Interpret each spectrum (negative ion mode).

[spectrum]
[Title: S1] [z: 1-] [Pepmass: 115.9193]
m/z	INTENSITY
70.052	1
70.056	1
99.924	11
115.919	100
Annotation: Likely inorganic or metal-containing ion. A better scan would help confirm this. Retention 1000 s. Energy setting: 21.5.

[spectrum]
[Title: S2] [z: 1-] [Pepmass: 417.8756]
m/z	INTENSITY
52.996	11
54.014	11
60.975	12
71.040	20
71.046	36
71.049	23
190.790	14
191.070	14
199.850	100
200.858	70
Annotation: Likely inorganic or metal-containing ion. A better scan would help confirm this. Retention 1000 s. Energy setting: 21.5.

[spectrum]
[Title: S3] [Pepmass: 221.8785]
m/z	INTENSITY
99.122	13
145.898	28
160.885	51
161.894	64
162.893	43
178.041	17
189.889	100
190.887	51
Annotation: Likely inorganic or metal-containing ion. Retention 996 s. Energy setting: 21.5.

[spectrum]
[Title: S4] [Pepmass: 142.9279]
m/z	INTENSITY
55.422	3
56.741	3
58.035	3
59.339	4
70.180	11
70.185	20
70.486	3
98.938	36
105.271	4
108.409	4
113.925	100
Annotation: Likely inorganic or metal-containing ion. A better scan would help confirm this. Retention 996 s. Energy setting: 21.5.

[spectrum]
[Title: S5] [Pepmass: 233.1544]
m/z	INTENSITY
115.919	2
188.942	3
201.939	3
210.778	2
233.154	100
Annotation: Likely inorganic or metal-containing ion. A better scan would help confirm this. Retention 1002 s. Energy setting: 21.5.

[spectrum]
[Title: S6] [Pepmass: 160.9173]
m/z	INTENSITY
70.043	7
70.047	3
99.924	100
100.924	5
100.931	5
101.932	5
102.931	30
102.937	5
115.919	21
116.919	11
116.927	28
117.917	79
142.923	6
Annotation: Likely inorganic or metal-containing ion. The spectrum may be mixed. Retention 1002 s. Energy setting: 21.5.

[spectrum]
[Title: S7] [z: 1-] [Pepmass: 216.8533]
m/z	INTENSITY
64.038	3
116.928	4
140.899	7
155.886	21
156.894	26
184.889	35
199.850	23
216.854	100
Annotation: Likely inorganic or metal-containing ion. Retention 996 s. Energy setting: 21.5.

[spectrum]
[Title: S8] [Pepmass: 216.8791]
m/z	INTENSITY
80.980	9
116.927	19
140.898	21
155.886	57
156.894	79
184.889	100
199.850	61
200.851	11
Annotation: Likely inorganic or metal-containing ion. The spectrum may be mixed. Retention 997 s. Energy setting: 21.5.

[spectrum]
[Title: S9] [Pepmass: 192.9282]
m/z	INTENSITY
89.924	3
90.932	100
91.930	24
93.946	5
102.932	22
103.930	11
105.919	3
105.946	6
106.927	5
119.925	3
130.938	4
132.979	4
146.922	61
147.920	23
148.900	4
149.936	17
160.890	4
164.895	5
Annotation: Likely inorganic or metal-containing ion. Retention 996 s. Energy setting: 21.5.

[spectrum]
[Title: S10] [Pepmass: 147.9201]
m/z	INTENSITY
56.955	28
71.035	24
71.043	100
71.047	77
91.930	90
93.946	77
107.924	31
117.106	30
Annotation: Likely inorganic or metal-containing ion. Retention 1002 s. Energy setting: 21.5.

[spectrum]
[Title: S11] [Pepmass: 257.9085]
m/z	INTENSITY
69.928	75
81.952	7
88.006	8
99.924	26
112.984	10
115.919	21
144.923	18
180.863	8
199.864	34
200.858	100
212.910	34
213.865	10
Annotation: Likely inorganic or metal-containing ion. Retention 1001 s. Energy setting: 21.5.

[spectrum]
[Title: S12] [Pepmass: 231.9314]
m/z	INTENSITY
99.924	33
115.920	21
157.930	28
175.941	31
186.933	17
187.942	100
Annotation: Likely inorganic or metal-containing ion. Retention 1000 s. Energy setting: 21.5.

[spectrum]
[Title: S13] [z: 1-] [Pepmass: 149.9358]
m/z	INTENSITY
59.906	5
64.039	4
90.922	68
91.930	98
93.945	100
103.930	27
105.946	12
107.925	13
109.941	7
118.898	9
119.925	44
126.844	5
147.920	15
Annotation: Likely inorganic or metal-containing ion. Retention 996 s. Energy setting: 21.5.

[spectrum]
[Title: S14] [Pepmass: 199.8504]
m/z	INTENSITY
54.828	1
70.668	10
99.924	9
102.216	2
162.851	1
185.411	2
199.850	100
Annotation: Likely inorganic or metal-containing ion. A better scan would help confirm this. Retention 1001 s. Energy setting: 21.5.

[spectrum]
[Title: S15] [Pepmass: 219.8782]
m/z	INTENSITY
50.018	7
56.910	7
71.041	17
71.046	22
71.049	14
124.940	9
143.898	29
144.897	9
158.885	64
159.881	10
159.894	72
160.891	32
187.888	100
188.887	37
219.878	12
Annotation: Likely inorganic or metal-containing ion. Retention 995 s. Energy setting: 21.5.

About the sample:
Organism or sample type: Solanum lycopersicum
MS platform: Thermo Q Exactive Plus Orbitrap
Preparation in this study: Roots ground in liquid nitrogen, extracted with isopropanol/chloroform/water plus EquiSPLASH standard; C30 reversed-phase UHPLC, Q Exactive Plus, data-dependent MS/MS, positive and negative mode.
This injection: extract: isopropanol/chloroform/methanol lipid extraction; treatment: control (no waterlogging); strain: Moneymaker; method: C30 reversed phase, negative mode; material: roots
Title: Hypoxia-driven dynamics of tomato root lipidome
